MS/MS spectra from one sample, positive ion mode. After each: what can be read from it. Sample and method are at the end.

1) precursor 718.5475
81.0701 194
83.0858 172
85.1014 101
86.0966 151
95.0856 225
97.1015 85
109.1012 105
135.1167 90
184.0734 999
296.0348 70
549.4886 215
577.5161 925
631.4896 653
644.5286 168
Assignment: By mass alone: 135.1167 C10H15+, 109.1012 C8H13+, 97.1015 C7H13+, 95.0856 C7H11+, 86.0966 C5H12N+, 85.1014 C6H13+, 83.0858 C6H11+, 81.0701 C6H9+. tR 576 s.

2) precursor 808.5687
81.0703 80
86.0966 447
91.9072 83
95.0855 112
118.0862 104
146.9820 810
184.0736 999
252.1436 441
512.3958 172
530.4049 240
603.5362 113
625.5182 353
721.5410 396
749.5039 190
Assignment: By mass alone: 118.0862 C5H12NO2+, 95.0855 C7H11+, 86.0966 C5H12N+, 81.0703 C6H9+. tR 587 s.

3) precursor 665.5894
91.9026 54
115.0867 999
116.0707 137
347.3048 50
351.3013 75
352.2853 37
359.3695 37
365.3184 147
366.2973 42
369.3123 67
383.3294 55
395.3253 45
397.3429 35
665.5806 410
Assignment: Ion C40H77N2O5+, likely [M+H]+ of C40H76N2O5; structure open. This scan alone may not settle the call. (p = 0.79). tR 588 s.
Annotated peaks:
- 115.0867 C5H11N2O+
- 116.0707 C5H10NO2+
- 347.3048 C22H39N2O+
- 351.3013 C21H39N2O2+
- 369.3123 C21H41N2O3+
- 383.3294 C22H43N2O3+
- 395.3253 C23H43N2O3+
- 665.5806 precursor
Possible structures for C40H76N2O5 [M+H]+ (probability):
- CCCCCCCCC=CCCCCCCCC(=O)OC(CCCCCCCCCCCCCC)CC(=O)NC(CCCN)C(=O)O (in silico): 13%
- CCCCCCCCC=CCCCCCCCC(=O)OC(CCCCCCCC)CCCCCCCC(=O)NC(CCCN)C(=O)O: 6%
- other: 81%

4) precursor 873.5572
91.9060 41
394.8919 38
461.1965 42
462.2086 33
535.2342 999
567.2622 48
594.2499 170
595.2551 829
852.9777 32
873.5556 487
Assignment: Ion C54H73N4O6+, likely [M+H]+ of C54H72N4O6; structure open. Likely class: Tetrapyrroles and derivatives. (p = 0.82). tR 588 s.
Annotated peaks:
- 535.2342 C32H31N4O4+
- 567.2622 C33H35N4O5+
- 595.2551 C34H35N4O6+
- 873.5556 precursor
Possible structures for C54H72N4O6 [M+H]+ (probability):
- CCC1=C(C)c2cc3[nH]c(cc4nc(c5c6[nH]c(cc1n2)c(C)c6C(=O)C5C(=O)OC)C(CCC(=O)OCC=C(C)CCCC(C)CCCC(C)CCCC(C)C)C4C)c(C)c3C=O: 30%
- C=CC1=C(C)C2=NC1=CC1=NC(=CC3=C(C)C4=C(O)C(O)(C(=O)OC)C(=C5NC(=C2)CC5CCC(=O)OCC=C(C)CCCC(C)CCCC(C)CCCC(C)C)C4=N3)C(CC)=C1C: 5%
- other: 65%

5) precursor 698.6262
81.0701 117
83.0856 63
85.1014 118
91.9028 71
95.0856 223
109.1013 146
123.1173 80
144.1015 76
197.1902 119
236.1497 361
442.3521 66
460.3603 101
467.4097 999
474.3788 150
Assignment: Ion formula probably C42H84NO6+. Likely class: Glycerolipids. This scan alone may not settle the call. (p = 0.85). tR 593 s.
Annotated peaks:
- 81.0701 C6H9+
- 83.0856 C6H11+
- 85.1014 C6H13+
- 95.0856 C7H11+
- 109.1013 C8H13+
- 123.1173 C9H15+
- 197.1902 C13H25O+
- 236.1497 C10H22NO5+
- 442.3521 C25H48NO5+
- 460.3603 C25H50NO6+
- 467.4097 C29H55O4+
- 474.3788 C26H52NO6+

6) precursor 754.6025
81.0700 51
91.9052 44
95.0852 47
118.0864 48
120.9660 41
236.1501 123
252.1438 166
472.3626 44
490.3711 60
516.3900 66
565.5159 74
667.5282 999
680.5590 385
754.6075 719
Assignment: By mass alone: 81.0700 C6H9+. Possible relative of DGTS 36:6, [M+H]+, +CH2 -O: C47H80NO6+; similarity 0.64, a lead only. tR 597 s.

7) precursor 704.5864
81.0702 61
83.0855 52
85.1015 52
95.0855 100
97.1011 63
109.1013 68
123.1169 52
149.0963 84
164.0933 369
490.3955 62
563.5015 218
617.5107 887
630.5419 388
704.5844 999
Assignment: By mass alone: 123.1169 C9H15+, 109.1013 C8H13+, 97.1011 C7H13+, 95.0855 C7H11+, 85.1015 C6H13+, 83.0855 C6H11+, 81.0702 C6H9+. tR 613 s.

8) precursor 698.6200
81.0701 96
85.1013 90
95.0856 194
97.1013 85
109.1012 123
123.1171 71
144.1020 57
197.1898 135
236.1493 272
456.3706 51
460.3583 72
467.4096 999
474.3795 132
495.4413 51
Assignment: By mass alone: 123.1171 C9H15+, 109.1012 C8H13+, 97.1013 C7H13+, 95.0856 C7H11+, 85.1013 C6H13+, 81.0701 C6H9+. tR 615 s.

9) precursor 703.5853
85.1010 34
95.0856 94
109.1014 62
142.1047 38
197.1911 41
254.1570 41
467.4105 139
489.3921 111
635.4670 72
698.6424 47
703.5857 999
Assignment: Ion C42H80NaO6+, likely [M+Na]+ of C42H80O6; structure open. Likely class: Glycerolipids. (p = 0.80). tR 619 s.
Annotated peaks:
- 85.1010 C6H13+
- 95.0856 C7H11+
- 109.1014 C8H13+
- 197.1911 C13H25O+
- 489.3921 C29H54NaO4+
- 703.5857 precursor

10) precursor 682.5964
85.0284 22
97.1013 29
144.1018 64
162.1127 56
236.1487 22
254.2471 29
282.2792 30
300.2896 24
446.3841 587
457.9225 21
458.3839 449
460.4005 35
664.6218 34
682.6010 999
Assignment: Tentative formulas, best first: C41H80NO6+ (88% of fragment height). Under C41H80NO6+: assigned ions: 460.4005 C26H54NO5+, 458.3839 C26H52NO5+, 446.3841 C25H52NO5+, 300.2896 C18H38NO2+, 282.2792 C18H36NO+, 254.2471 C16H32NO+, 162.1127 C7H16NO3+, 97.1013 C7H13+. tR 636 s.

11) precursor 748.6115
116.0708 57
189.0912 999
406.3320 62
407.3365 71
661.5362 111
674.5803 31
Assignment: Tentative formulas, best first: C45H82NO7+ (92% of fragment height). Top candidate: [M+H]+ of C45H81NO7. Under C45H82NO7+: assigned ions: 661.5362 C41H73O6+, 407.3365 C22H47O6+, 406.3320 C25H44NO3+, 189.0912 C12H13O2+, 116.0708 C5H10NO2+. tR 667 s.

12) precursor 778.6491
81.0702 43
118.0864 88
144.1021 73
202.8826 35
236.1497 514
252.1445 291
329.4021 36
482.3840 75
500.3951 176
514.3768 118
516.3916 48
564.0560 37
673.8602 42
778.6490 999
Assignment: By mass alone: 118.0864 C5H12NO2+, 81.0702 C6H9+. tR 672 s.

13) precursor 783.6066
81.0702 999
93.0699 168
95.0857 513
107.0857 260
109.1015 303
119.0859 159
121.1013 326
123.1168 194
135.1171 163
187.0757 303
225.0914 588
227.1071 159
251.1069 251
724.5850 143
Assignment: By mass alone: 135.1171 C10H15+, 123.1168 C9H15+, 121.1013 C9H13+, 119.0859 C9H11+, 109.1015 C8H13+, 107.0857 C8H11+, 95.0857 C7H11+, 93.0699 C7H9+, 81.0702 C6H9+. tR 673 s.

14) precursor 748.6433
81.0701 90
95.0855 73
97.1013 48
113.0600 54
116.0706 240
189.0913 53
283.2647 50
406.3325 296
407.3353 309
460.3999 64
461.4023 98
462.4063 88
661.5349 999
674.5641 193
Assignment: By mass alone: 116.0706 C5H10NO2+, 95.0855 C7H11+, 81.0701 C6H9+. tR 691 s.

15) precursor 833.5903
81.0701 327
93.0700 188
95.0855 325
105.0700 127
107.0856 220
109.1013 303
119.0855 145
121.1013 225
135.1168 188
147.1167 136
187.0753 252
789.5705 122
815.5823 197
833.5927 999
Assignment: Precursor loses H2O to 815.5823. By mass alone: 147.1167 C11H15+, 135.1168 C10H15+, 121.1013 C9H13+, 119.0855 C9H11+, 109.1013 C8H13+, 107.0856 C8H11+, 105.0700 C8H9+, 95.0855 C7H11+, 93.0700 C7H9+, 81.0701 C6H9+. tR 704 s.

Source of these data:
MS platform: Q Exactive
Run type: blank
Dataset: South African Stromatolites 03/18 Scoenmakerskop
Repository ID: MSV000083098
